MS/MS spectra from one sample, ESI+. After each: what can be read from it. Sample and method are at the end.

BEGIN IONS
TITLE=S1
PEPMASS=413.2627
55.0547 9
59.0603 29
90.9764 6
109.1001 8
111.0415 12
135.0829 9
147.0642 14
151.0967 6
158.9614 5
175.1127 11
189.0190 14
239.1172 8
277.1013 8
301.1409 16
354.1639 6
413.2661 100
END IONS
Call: Best ion formula, uncertain: C24H38NaO4+. This scan alone may not settle the call. Observed at 14.0 min.

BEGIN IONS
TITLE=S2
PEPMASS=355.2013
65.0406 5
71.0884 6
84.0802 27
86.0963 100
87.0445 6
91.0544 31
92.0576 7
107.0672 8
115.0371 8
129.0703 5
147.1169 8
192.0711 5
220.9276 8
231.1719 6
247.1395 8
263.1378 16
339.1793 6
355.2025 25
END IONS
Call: Best ion formula, uncertain: C21H27N2O3+. This scan alone may not settle the call. Confidence 0.88. Observed at 14.0 min.
Peak assignments: 84.0802 = C5H10N+; 86.0963 = C5H12N+; 87.0445 = C4H7O2+; 91.0544 = C7H7+; 129.0703 = C10H9+; 147.1169 = C11H15+; 263.1378 = C14H19N2O3+ (loss of C7H8); 355.2025 = C21H27N2O3+ precursor

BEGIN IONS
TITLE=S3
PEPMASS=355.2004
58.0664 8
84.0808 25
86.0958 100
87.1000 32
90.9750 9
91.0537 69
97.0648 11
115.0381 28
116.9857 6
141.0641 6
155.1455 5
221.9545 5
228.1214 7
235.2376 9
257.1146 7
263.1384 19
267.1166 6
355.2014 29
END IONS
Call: Best ion formula, uncertain: C21H27N2O3+. This scan alone may not settle the call. Confidence 0.88. Observed at 14.0 min.
Peak assignments: 84.0808 = C5H10N+; 86.0958 = C5H12N+; 91.0537 = C7H7+; 97.0648 = C6H9O+; 115.0381 = C5H7O3+; 263.1384 = C14H19N2O3+ (loss of C7H8); 355.2014 = C21H27N2O3+ precursor

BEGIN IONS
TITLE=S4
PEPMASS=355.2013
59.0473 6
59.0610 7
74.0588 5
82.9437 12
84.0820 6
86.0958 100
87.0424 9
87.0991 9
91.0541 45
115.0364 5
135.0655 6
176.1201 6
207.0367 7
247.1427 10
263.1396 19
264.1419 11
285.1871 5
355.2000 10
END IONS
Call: Best ion formula, uncertain: C21H27N2O3+. This scan alone may not settle the call. Confidence 0.81. Observed at 14.0 min.
Peak assignments: 59.0610 = C2H7N2+; 74.0588 = C3H8NO+; 86.0958 = C5H12N+; 91.0541 = C7H7+; 247.1427 = C14H19N2O2+ (loss of C7H8O); 263.1396 = C14H19N2O3+ (loss of C7H8); 355.2000 = C21H27N2O3+ precursor

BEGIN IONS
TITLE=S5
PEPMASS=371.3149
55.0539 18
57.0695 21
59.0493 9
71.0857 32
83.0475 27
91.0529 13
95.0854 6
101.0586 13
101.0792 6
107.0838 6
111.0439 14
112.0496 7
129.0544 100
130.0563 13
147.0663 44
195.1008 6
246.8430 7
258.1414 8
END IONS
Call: [M+H]+ of C22H42O4, probably Di(2-ethylhexyl) adipate, CCCCC(CC)COC(=O)CCCCC(=O)OCC(CC)CCCC. Class: Fatty Acyls. Confidence 0.85. Observed at 14.0 min.
Peak assignments: 55.0539 = C4H7+; 57.0695 = C4H9+ (*CCCC); 59.0493 = C3H7O+; 71.0857 = C5H11+; 91.0529 = C7H7+; 95.0854 = C7H11+; 101.0586 = C5H9O2+; 111.0439 = C6H7O2+; 129.0544 = C6H9O3+
Chance of each structure for C22H42O4 [M+H]+: Di(2-ethylhexyl) adipate, CCCCC(CC)COC(=O)CCCCC(=O)OCC(CC)CCCC, p=0.85; other, p=0.15

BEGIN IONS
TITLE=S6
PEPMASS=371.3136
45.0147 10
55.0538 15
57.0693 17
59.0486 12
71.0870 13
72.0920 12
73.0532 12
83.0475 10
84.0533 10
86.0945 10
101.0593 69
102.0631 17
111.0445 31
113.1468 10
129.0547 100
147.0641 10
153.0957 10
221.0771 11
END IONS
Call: Fragments with one fitting formula: 129.0547 C6H9O3+, 111.0445 C6H7O2+, 59.0486 C3H7O+, 57.0693 C4H9+, 55.0538 C4H7+. Observed at 14.1 min.

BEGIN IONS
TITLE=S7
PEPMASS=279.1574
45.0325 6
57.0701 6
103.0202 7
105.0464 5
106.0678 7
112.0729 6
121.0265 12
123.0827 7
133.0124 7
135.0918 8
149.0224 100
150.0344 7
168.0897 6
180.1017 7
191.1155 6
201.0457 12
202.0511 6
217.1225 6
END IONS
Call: [M+H]+ of C16H22O4; a weak lead is Diisobutyl phthalate, CC(C)COC(=O)c1ccccc1C(=O)OCC(C)C or something close to it. Class: Benzene and substituted derivatives. Confidence 0.56. Observed at 14.1 min.
Peak assignments: 45.0325 = C2H5O+; 57.0701 = C4H9+; 149.0224 = C8H5O3+ (loss of C8H18O); 217.1225 = C14H17O2+ (loss of C2H6O2)
Chance of each structure for C16H22O4 [M+H]+: Diisobutyl phthalate, CC(C)COC(=O)c1ccccc1C(=O)OCC(C)C, p=0.07; Octyl hydrogen phthalate, CCCCCCCCOC(=O)c1ccccc1C(=O)O, p=0.03; 2-Methyl butyl propyl phthalate, CCCOC(=O)c1ccccc1C(=O)OCC(C)CC, p=0.03; other, p=0.87

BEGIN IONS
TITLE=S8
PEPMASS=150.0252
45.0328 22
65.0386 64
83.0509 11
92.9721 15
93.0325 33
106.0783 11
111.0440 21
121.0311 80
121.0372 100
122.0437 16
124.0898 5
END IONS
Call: Fragments with one fitting formula: 45.0328 C2H5O+. Observed at 14.1 min.

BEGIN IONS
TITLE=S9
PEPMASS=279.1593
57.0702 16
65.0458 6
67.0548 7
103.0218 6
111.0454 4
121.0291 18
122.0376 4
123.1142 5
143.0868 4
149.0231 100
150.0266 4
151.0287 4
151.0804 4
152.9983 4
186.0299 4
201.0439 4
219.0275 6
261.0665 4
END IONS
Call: Likely formula C16H22O4 ([M+H]+, ion C16H23O4+). Class: Benzene and substituted derivatives. Confidence 0.86. Observed at 14.1 min.
Peak assignments: 57.0702 = C4H9+; 67.0548 = C5H7+; 149.0231 = C8H5O3+ (loss of C8H18O)
Chance of each structure for C16H22O4 [M+H]+: Dibutyl phthalate, CCCCOC(=O)c1ccccc1C(=O)OCCCC, p=0.30; Diisobutyl phthalate, CC(C)COC(=O)c1ccccc1C(=O)OCC(C)C, p=0.12; Octyl hydrogen phthalate, CCCCCCCCOC(=O)c1ccccc1C(=O)O, p=0.07; 2-Methyl butyl propyl phthalate, CCCOC(=O)c1ccccc1C(=O)OCC(C)CC, p=0.05; Butyl isobutyl phthalate, CCCCOC(=O)c1ccccc1C(=O)OCC(C)C, p=0.03; other, p=0.43

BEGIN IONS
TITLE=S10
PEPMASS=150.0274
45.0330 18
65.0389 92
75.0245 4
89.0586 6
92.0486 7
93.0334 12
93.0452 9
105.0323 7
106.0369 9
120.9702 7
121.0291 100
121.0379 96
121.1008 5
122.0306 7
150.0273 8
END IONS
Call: Fragments with one fitting formula: 45.0330 C2H5O+. Observed at 14.1 min.

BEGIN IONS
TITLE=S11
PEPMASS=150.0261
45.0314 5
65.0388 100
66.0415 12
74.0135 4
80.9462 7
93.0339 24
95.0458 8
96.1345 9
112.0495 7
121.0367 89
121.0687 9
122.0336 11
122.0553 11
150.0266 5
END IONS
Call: Not annotated. Observed at 14.1 min.

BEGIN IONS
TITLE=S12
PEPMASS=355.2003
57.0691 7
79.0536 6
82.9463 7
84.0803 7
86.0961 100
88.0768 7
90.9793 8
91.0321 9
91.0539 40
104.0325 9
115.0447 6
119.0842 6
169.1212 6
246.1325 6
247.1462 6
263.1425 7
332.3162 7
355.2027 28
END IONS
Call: Best ion formula, uncertain: C21H27N2O3+. Confidence 0.83. Observed at 14.1 min.
Peak assignments: 57.0691 = C4H9+; 79.0536 = C6H7+; 84.0803 = C5H10N+; 86.0961 = C5H12N+; 91.0539 = C7H7+; 119.0842 = C9H11+; 169.1212 = C10H17O2+ (loss of C11H10N2O); 247.1462 = C19H19+ (loss of C2H8N2O3); 263.1425 = C19H19O+ (loss of C2H8N2O2); 355.2027 = C21H27N2O3+ precursor

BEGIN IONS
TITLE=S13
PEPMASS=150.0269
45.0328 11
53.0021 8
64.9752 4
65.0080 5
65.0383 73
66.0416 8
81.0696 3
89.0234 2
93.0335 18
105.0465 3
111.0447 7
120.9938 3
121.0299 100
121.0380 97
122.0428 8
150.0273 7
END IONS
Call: Fragments with one fitting formula: 45.0328 C2H5O+. Observed at 14.1 min.

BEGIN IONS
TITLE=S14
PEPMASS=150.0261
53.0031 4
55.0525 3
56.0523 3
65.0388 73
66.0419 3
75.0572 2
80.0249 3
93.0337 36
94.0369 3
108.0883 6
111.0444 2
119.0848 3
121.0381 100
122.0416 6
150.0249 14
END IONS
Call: Not annotated. Observed at 14.1 min.

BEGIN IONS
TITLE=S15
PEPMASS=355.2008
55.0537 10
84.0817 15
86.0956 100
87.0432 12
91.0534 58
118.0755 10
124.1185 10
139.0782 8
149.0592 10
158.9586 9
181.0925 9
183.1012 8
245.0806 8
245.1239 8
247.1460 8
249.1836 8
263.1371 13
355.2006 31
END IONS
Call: Best ion formula, uncertain: C21H27N2O3+. Confidence 0.85. Observed at 14.1 min.
Peak assignments: 55.0537 = C4H7+; 86.0956 = C5H12N+; 87.0432 = C4H7O2+; 91.0534 = C7H7+; 149.0592 = C9H9O2+; 183.1012 = C10H15O3+ (loss of C11H12N2); 247.1460 = C19H19+ (loss of C2H8N2O3); 263.1371 = C14H19N2O3+ (loss of C7H8); 355.2006 = C21H27N2O3+ precursor

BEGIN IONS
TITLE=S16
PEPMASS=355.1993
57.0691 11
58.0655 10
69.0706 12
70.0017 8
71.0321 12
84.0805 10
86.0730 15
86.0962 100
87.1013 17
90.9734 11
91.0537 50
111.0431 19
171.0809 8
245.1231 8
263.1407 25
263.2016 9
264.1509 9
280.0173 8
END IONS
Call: Best ion formula, uncertain: C21H27N2O3+. This scan alone may not settle the call. Confidence 0.84. Observed at 14.1 min.
Peak assignments: 57.0691 = C4H9+; 58.0655 = C3H8N+; 69.0706 = C5H9+; 84.0805 = C5H10N+; 86.0962 = C5H12N+; 91.0537 = C7H7+; 111.0431 = C6H7O2+; 171.0809 = C12H11O+ (loss of C9H16N2O2); 263.1407 = C19H19O+ (loss of C2H8N2O2)

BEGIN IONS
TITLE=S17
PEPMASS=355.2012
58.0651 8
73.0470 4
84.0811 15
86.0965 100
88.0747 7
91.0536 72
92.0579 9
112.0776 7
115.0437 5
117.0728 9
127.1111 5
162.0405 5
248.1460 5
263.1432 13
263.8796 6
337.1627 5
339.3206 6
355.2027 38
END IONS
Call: Best ion formula, uncertain: C21H27N2O3+. This scan alone may not settle the call. Confidence 0.84. Observed at 14.1 min.
Peak assignments: 58.0651 = C3H8N+; 84.0811 = C5H10N+; 86.0965 = C5H12N+; 88.0747 = C4H10NO+; 91.0536 = C7H7+; 127.1111 = C8H15O+; 263.1432 = C19H19O+ (loss of C2H8N2O2); 355.2027 = C21H27N2O3+ precursor

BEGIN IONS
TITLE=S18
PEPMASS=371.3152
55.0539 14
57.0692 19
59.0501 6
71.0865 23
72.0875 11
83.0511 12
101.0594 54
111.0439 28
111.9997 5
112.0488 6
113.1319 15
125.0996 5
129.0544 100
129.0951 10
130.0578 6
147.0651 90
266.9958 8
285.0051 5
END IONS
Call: [M+H]+ of C22H42O4, probably Di(2-ethylhexyl) adipate, CCCCC(CC)COC(=O)CCCCC(=O)OCC(CC)CCCC. Class: Fatty Acyls. Confidence 0.87. Observed at 14.2 min.
Peak assignments: 55.0539 = C4H7+; 57.0692 = C4H9+ (*CCCC); 101.0594 = C5H9O2+; 111.0439 = C6H7O2+; 113.1319 = C8H17+ (*CC(CC)CCCC); 129.0544 = C6H9O3+; 147.0651 = C6H11O4+
Chance of each structure for C22H42O4 [M+H]+: Di(2-ethylhexyl) adipate, CCCCC(CC)COC(=O)CCCCC(=O)OCC(CC)CCCC, p=0.87; other, p=0.13

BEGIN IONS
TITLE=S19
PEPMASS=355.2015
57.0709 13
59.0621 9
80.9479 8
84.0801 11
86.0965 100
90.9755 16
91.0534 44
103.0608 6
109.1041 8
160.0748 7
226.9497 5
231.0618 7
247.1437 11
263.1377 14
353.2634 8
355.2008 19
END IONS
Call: Best ion formula, uncertain: C21H27N2O3+. This scan alone may not settle the call. Confidence 0.84. Observed at 14.2 min.
Peak assignments: 84.0801 = C5H10N+; 86.0965 = C5H12N+; 91.0534 = C7H7+; 160.0748 = C10H10NO+ (loss of C11H17NO2); 247.1437 = C14H19N2O2+ (loss of C7H8O); 263.1377 = C14H19N2O3+ (loss of C7H8); 355.2008 = C21H27N2O3+ precursor

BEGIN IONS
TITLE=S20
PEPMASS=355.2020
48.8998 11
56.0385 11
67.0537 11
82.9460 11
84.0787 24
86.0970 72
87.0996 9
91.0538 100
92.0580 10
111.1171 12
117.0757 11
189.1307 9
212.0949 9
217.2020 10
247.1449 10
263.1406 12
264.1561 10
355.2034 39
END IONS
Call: Best ion formula, uncertain: C21H27N2O3+. This scan alone may not settle the call. Confidence 0.86. Observed at 14.2 min.
Peak assignments: 67.0537 = C5H7+; 86.0970 = C5H12N+; 91.0538 = C7H7+; 111.1171 = C8H15+; 247.1449 = C14H19N2O2+ (loss of C7H8O); 263.1406 = C19H19O+ (loss of C2H8N2O2); 355.2034 = C21H27N2O3+ precursor

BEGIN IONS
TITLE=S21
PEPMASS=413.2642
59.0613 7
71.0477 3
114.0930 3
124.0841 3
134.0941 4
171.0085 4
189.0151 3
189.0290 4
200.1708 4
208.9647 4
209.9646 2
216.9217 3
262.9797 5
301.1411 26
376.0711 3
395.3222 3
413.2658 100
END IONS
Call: [M+Na]+ of C24H38O4; a weak lead is Diisooctyl phthalate, CC(C)CCCCCOC(=O)c1ccccc1C(=O)OCCCCCC(C)C or something close to it. Observed at 14.4 min.

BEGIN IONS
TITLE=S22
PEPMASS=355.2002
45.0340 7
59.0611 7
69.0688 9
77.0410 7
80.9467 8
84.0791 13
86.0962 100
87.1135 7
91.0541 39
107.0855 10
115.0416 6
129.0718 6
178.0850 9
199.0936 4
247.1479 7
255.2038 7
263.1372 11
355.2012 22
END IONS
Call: The ion is C21H27N2O3+. This scan alone may not settle the call. Confidence 0.92. Observed at 14.4 min.
Peak assignments: 45.0340 = C2H5O+; 59.0611 = C2H7N2+; 69.0688 = C5H9+; 86.0962 = C5H12N+; 91.0541 = C7H7+; 107.0855 = C8H11+; 178.0850 = C10H12NO2+ (loss of C11H15NO); 247.1479 = C19H19+ (loss of C2H8N2O3); 263.1372 = C14H19N2O3+ (loss of C7H8); 355.2012 = C21H27N2O3+ precursor

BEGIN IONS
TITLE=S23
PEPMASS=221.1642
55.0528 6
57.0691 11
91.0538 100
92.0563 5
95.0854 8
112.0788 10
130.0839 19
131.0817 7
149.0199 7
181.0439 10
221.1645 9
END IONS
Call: Best ion formula, uncertain: C13H21N2O+. This scan alone may not settle the call. Confidence 0.87. Observed at 14.4 min.
Peak assignments: 57.0691 = C4H9+ (loss of C9H12N2O); 91.0538 = C7H7+ (loss of C6H14N2O); 95.0854 = C7H11+ (loss of C6H10N2O); 221.1645 = C13H21N2O+ precursor

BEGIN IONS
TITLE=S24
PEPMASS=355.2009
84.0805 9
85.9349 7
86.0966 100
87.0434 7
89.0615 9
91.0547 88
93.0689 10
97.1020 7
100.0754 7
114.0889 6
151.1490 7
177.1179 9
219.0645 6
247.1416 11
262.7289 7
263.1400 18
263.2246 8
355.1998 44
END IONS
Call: The ion is C21H27N2O3+. This scan alone may not settle the call. Confidence 0.92. Observed at 14.5 min.
Peak assignments: 84.0805 = C5H10N+; 86.0966 = C5H12N+; 87.0434 = C4H7O2+; 91.0547 = C7H7+; 93.0689 = C7H9+; 100.0754 = C5H10NO+; 355.1998 = C21H27N2O3+ precursor

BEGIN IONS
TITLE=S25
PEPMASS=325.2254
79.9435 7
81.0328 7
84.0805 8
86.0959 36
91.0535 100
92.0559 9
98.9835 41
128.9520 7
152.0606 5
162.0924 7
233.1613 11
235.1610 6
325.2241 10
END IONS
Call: [M]+ of C21H29N2O, probably Denatonium, CC[N+](CC)(CC(=O)Nc1c(C)cccc1C)Cc1ccccc1. Class: Carboxylic acids and derivatives. Confidence 0.88. Observed at 14.5 min.
Peak assignments: 81.0328 = C5H5O+; 84.0805 = C5H10N+; 86.0959 = C5H12N+; 91.0535 = C7H7+ benzyl/tropylium; 325.2241 = C21H29N2O+ precursor
Chance of each structure for C21H29N2O [M]+: Denatonium, CC[N+](CC)(CC(=O)Nc1c(C)cccc1C)Cc1ccccc1, p=0.88; other, p=0.12

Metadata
Organism: Nepenthes x ventrata
Instrument: Bruker Daltonics maXis series
Study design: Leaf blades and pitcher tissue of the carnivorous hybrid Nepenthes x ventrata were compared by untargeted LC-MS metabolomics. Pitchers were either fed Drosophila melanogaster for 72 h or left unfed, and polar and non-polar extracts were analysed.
Material: pitcher tissue
Method: diluted 1:10 injection, positive mode
Time: 0 h
Extract: non-polar (MTBE)
Treatment: untreated (no prey)
Study: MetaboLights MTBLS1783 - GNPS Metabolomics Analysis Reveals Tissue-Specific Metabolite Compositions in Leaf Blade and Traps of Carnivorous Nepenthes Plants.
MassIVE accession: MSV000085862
